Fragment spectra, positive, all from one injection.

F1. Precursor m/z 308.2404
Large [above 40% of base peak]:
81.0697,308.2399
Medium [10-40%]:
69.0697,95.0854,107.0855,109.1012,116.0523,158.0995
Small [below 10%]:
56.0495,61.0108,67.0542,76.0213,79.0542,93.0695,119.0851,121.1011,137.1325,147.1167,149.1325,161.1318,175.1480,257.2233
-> Tentative formulas, best first: C19H34NS+ (score 0.87, explains 97%). If right, neutral C19H33NS, [M+H]+. If C19H34NS+: peaks explained: 175.1480 C13H19+, 161.1318 C12H17+, 158.0995 C8H16NS+, 149.1325 C11H17+, 147.1167 C11H15+, 137.1325 C10H17+, 121.1011 C9H13+, 119.0851 C9H11+, 116.0523 C5H10NS+, 109.1012 C8H13+, 107.0855 C8H11+, 95.0854 C7H11+, 93.0695 C7H9+, 81.0697 C6H9+, 79.0542 C6H7+, 76.0213 C2H6NS+, 69.0697 C5H9+, 67.0542 C5H7+, 61.0108 C2H5S+, 56.0495 C3H6N+. RT = 6.9 min

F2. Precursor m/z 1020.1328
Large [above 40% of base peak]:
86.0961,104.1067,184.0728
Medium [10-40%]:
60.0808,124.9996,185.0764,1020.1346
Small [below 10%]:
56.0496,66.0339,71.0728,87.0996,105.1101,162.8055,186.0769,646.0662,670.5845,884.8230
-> Fragments with one fitting formula: 104.1067 C5H14NO+, 86.0961 C5H12N+, 60.0808 C3H10N+. Often a marker: 104.1067 (choline); isomers are possible. RT = 7.6 min

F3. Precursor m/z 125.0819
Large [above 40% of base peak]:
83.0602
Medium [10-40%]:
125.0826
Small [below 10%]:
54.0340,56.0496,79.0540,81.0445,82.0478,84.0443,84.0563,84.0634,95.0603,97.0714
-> Fragments with one fitting formula: 83.0602 C4H7N2+. Tentative formulas, best first: C5H9N4+ (score 0.77, explains 61%). If right, neutral C5H8N4, [M+H]+. RT = 9.9 min

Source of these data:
Organism: Mus musculus
MS platform: Q Exactive
Project: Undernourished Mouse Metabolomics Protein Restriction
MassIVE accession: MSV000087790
